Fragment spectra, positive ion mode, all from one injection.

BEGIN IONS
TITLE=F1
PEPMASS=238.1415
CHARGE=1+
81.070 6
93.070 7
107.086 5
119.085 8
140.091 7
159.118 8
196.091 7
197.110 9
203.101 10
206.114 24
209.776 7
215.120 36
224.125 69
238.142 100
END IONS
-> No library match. Formula: undetermined. Precursor loses CH4O to 206.114. Small ions: 81.070 C6H9+. RT 4.5 min.

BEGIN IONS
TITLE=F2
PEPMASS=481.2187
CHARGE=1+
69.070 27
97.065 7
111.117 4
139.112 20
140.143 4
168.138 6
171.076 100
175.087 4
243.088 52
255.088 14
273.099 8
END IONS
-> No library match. Ranked ion formulas (unconfirmed): C24H37N2O4S2+ 0.13. Small ions: 171.076 C7H11N2O3+, 168.138 C10H18NO+, 139.112 C9H15O+, 97.065 C6H9O+, 69.070 C5H9+. RT 4.7 min.

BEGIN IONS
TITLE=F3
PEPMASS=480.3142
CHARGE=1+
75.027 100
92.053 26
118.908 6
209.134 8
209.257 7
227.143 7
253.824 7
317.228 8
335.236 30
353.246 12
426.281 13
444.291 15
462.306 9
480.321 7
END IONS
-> [M+H]+ of C27H45NO4S; a weak lead is CSCCNC(=O)CCC(C)C1CCC2C3C(=O)CC4CC(O)CCC4(C)C3CC(O)C12C or something close to it. RT 4.8 min.
Candidates for C27H45NO4S [M+H]+, with the chance of each: 32% CSCCNC(=O)CCC(C)C1CCC2C3C(=O)CC4CC(O)CCC4(C)C3CC(O)C12C; 68% something else
Peak formulas, by exact mass: 75.027 C3H7S+; 92.053 C3H10NS+; 227.143 C16H19O+; 335.236 C24H31O+; 426.281 C27H40NOS+ (loss of 3 H2O); 462.306 C27H44NO3S+ (loss of H2O)

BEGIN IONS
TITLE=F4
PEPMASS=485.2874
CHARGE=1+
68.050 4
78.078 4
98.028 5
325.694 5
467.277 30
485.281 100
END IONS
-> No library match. Formula: undetermined. Precursor loses H2O to 467.277. Small ions: 68.050 C4H6N+. RT 4.7 min.

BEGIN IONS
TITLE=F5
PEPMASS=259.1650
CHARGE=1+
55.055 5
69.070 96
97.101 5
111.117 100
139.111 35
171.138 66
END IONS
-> Ion formula probably C12H23N2O4+. RT 4.9 min.
Peak formulas, by exact mass: 55.055 C4H7+; 69.070 C5H9+; 97.101 C7H13+; 111.117 C8H15+; 139.111 C9H15O+; 171.138 C10H19O2+ (loss of C2H4N2O2)

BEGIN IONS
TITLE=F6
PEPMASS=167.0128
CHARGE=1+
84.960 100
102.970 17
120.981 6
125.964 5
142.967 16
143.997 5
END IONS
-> Likely inorganic or metal-containing ion. RT 4.9 min.

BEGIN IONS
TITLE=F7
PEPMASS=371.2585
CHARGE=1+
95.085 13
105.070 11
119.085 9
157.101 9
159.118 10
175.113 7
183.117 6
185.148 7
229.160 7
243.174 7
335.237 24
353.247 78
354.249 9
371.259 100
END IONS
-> Tentatively 3-oxochola-4,6-dien-24-oate, CC(CCC(=O)O)C1CCC2C3C=CC4=CC(=O)CCC4(C)C3CCC12C (C24H34O3, [M+H]+). RT 4.4 min.
Candidates, with the chance of each: 54% 3-oxochola-4,6-dien-24-oate, CC(CCC(=O)O)C1CCC2C3C=CC4=CC(=O)CCC4(C)C3CCC12C as [M+H]+; 7% 12beta-Hydroxy-3-oxochol-4-en-24-oic Acid, CC(CCC(=O)O)C1CCC2C3CCC4=CC(=O)CCC4(C)C3CC(O)C12C as [M+H-H2O]+; 6% 7alpha-hydroxy-3-oxochol-4-en-24-oate, CC(CCC(=O)O)C1CCC2C3C(O)CC4=CC(=O)CCC4(C)C3CCC12C as [M+H-H2O]+; 5% 3,6-Diketocholanic acid, CC(CCC(=O)O)C1CCC2C3CC(=O)C4CC(=O)CCC4(C)C3CCC12C as [M+H-H2O]+; 4% CC(CCC(=O)O)C1CCC2C3C=CC4=CC5CC(O5)C4(C)C3CCC12C as [M+H]+; 24% something else
Peak formulas, by exact mass: 95.085 C7H11+; 105.070 C8H9+; 119.085 C9H11+; 157.101 C12H13+; 175.113 C12H15O+; 183.117 C14H15+; 229.160 C16H21O+; 243.174 C17H23O+; 335.237 C24H31O+ (loss of 2 H2O); 353.247 C24H33O2+ (loss of H2O); 371.259 precursor

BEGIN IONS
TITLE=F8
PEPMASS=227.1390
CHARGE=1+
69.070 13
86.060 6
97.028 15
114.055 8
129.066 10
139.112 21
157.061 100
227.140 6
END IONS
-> Likely pentobarbital, CCCC(C)C1(CC)C(=O)NC(=O)NC1=O (C11H18N2O3, [M+H]+). RT 4.3 min.
Candidates for C11H18N2O3 [M+H]+, with the chance of each: 83% pentobarbital, CCCC(C)C1(CC)C(=O)NC(=O)NC1=O; 4% 5-ethyl-5-pentan-3-yl-1,3-diazinane-2,4,6-trione, CCC(CC)C1(CC)C(=O)NC(=O)NC1=O; 3% Amobarbital, CCC1(CCC(C)C)C(=O)N=C(O)NC1=O; 10% something else
Peak formulas, by exact mass: 69.070 C5H9+; 86.060 C4H8NO+; 97.028 C5H5O2+; 114.055 C5H8NO2+; 129.066 C5H9N2O2+ (loss of C6H10O); 139.112 C9H15O+ (loss of C2H4N2O2); 157.061 C6H9N2O3+ from *C1(CC)C(=O)NC(=O)NC1=O; 227.140 precursor

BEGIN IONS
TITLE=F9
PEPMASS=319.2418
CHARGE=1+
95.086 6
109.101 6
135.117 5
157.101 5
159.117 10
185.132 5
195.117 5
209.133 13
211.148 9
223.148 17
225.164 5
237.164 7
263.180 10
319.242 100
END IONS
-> Ion formula probably C24H31+. RT 4.7 min.
Peak formulas, by exact mass: 95.086 C7H11+; 109.101 C8H13+; 135.117 C10H15+; 157.101 C12H13+; 159.117 C12H15+; 185.132 C14H17+; 195.117 C15H15+; 209.133 C16H17+; 211.148 C16H19+; 223.148 C17H19+ (loss of C7H12); 225.164 C17H21+ (loss of C7H10); 237.164 C18H21+ (loss of C6H10); 263.180 C20H23+ (loss of C4H8); 319.242 precursor

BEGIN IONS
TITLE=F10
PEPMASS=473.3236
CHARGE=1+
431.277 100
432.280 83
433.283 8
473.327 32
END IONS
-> [M+Na]+ of C27H46O5; a weak lead is CC(C)OC(=O)CCC(C)C1CCC2C3C(O)CC4CC(O)CCC4(C)C3CC(O)C12C or something close to it. RT 4.5 min.
Candidates for C27H46O5 [M+Na]+, with the chance of each: 21% CC(C)OC(=O)CCC(C)C1CCC2C3C(O)CC4CC(O)CCC4(C)C3CC(O)C12C; 20% CC(C)OC(=O)CCC(C)C1CCC2C3C(O)C(O)C4CC(O)CCC4(C)C3CCC12C; 4% CC(C)OC1CC2CC(O)CCC2(C)C2CC(O)C3(C)C(C(C)CCC(=O)O)CCC3C12; 55% something else
Peak formulas, by exact mass: 431.277 C24H40NaO5+ (loss of C3H6); 473.327 precursor

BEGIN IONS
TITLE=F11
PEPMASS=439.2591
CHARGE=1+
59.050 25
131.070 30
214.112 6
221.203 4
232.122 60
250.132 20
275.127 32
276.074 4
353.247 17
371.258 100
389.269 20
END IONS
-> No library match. Formula: undetermined. Small ions: 131.070 C6H11O3+, 59.050 C3H7O+. RT 4.2 min.

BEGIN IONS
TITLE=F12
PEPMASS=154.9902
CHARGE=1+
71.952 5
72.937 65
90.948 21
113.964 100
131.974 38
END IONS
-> Likely inorganic or metal-containing ion. RT 4.8 min.

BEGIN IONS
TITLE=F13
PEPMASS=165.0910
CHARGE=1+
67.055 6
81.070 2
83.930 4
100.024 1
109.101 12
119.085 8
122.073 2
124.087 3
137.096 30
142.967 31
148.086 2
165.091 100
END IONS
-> Ion formula C10H13O2+; adduct and structure open. RT 4.5 min.
Candidates for C10H12O2 [M+H]+, with the chance of each: 46% Duroquinone, CC1=C(C)C(=O)C(C)=C(C)C1=O; 4% CC1=C2CCC(C)C=C2OC1=O; 50% something else
Peak formulas, by exact mass: 67.055 C5H7+ (loss of C5H6O2); 81.070 C6H9+ (loss of C4H4O2); 109.101 C8H13+ (loss of C2O2); 119.085 C9H11+ (loss of CH2O2); 137.096 C9H13O+ (loss of CO); 165.091 precursor

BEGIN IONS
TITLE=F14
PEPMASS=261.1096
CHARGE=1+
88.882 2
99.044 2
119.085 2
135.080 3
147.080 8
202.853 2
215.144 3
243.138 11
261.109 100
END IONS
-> C13H18NaO4+; most likely C13H18O4 as [M+Na]+. No structure assigned. RT 4.3 min.

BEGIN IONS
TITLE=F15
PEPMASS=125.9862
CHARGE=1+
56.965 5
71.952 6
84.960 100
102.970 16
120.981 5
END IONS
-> Reads as calcium adduct ion (CaC3H4NO2+). RT 4.8 min.

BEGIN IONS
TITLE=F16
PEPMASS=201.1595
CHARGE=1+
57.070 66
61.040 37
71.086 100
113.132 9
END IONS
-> C10H21N2O2+; most likely C10H20N2O2 as [M+H]+. No structure assigned. RT 4.5 min.
Peak formulas, by exact mass: 57.070 C4H9+; 71.086 C5H11+; 113.132 C8H17+ (loss of C2H4N2O2)

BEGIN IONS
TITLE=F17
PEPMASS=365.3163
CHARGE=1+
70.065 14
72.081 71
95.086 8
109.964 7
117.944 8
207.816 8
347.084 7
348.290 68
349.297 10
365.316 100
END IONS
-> Tentatively the lipid FA 18:3;O amide of putrescine (C22H40N2O2, [M+H]+). RT 4.7 min.
Peak formulas, by exact mass: 70.065 C4H8N+; 72.081 C4H10N+; 95.086 C7H11+; 348.290 C22H38NO2+ (loss of NH3); 349.297 C22H39NO2+•; 365.316 precursor

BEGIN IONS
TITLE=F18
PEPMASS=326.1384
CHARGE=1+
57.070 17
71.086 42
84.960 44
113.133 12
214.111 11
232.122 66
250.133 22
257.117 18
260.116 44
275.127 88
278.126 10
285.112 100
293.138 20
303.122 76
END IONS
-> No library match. Formula: undetermined. Small ions: 113.133 C8H17+, 71.086 C5H11+, 57.070 C4H9+. RT 4.2 min.

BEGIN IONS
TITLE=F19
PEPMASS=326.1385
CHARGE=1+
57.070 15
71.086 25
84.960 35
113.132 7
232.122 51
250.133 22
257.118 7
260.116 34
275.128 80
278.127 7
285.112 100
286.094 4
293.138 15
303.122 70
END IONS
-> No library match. Formula: undetermined. Small ions: 113.132 C8H17+, 71.086 C5H11+, 57.070 C4H9+. RT 4.6 min.

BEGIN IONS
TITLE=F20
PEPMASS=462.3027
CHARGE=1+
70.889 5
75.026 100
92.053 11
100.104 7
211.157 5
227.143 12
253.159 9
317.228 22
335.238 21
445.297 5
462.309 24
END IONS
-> Ion formula probably C27H44NO3S+. This ion alone may not settle the call. RT 4.8 min.
Peak formulas, by exact mass: 75.026 C3H7S+; 92.053 C3H10NS+; 227.143 C16H19O+; 253.159 C18H21O+; 317.228 C24H29+; 335.238 C24H31O+; 462.309 precursor

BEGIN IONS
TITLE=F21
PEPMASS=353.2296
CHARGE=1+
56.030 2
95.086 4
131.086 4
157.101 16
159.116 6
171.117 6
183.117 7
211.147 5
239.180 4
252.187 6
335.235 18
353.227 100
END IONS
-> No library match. Formula: undetermined. Small ions: 171.117 C13H15+, 159.116 C12H15+, 157.101 C12H13+, 131.086 C10H11+, 95.086 C7H11+. RT 4.8 min.

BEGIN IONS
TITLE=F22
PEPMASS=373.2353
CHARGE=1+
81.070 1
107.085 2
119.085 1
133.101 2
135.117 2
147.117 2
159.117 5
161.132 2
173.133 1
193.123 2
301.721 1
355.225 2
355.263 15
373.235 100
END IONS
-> Ion formula probably C21H34NaO4+. RT 4.3 min.
Candidates for C21H34O4 [M+Na]+, with the chance of each: 38% Tetrahydrocorticosterone, CC12CC(O)C3C(CCC4CC(O)CCC43C)C1CCC2C(=O)CO; 62% something else
Peak formulas, by exact mass: 81.070 C6H9+; 107.085 C8H11+; 119.085 C9H11+; 133.101 C10H13+; 135.117 C10H15+; 147.117 C11H15+; 159.117 C12H15+; 161.132 C12H17+; 173.133 C13H17+; 193.123 C12H17O2+; 355.225 C21H32NaO3+ (loss of H2O); 373.235 precursor

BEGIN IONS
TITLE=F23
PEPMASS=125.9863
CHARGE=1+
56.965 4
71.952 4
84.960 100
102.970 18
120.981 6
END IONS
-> Reads as calcium adduct ion (CaC3H4NO2+). RT 4.4 min.

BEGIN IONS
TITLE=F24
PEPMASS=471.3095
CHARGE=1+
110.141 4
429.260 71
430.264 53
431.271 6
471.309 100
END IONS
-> Ion formula probably C27H44NaO5+. A better scan would help confirm this. RT 4.9 min.
Peak formulas, by exact mass: 429.260 C24H38NaO5+ (loss of C3H6); 471.309 precursor

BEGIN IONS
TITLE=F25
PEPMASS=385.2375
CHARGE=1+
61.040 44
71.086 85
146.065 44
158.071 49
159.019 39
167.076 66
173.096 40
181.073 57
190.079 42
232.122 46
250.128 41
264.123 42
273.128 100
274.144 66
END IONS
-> Ion formula C24H33O4+; adduct and structure open. A better scan would help confirm this. Much of the strong signal is not assigned to this ion. RT 4.2 min.

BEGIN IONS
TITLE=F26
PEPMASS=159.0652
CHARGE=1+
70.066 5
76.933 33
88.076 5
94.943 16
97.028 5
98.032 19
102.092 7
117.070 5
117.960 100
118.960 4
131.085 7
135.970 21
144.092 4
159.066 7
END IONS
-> Likely inorganic or metal-containing ion. A better scan would help confirm this. RT 5.0 min.

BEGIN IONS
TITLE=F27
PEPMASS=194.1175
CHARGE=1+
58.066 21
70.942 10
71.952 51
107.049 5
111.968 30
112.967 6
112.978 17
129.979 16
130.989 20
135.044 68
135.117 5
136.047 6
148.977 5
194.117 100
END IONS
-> C11H16NO2+; most likely C11H16NO2 as [M]+. No structure assigned. RT 4.7 min.

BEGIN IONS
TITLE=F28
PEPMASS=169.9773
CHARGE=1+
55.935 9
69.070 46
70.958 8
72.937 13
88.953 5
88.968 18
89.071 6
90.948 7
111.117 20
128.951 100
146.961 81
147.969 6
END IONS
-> Likely inorganic or metal-containing ion. RT 4.9 min.

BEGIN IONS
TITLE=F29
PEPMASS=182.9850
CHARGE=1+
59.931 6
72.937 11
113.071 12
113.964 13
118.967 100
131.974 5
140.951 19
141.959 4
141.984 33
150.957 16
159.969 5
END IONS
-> Likely inorganic or metal-containing ion. RT 4.7 min.

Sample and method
Source: Rattus
Instrument: Q Exactive
Preparation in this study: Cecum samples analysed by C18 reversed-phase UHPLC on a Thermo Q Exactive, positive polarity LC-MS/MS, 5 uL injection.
Material: cecum
Method: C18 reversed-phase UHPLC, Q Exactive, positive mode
Data set: SEED - Rat Cecum
MassIVE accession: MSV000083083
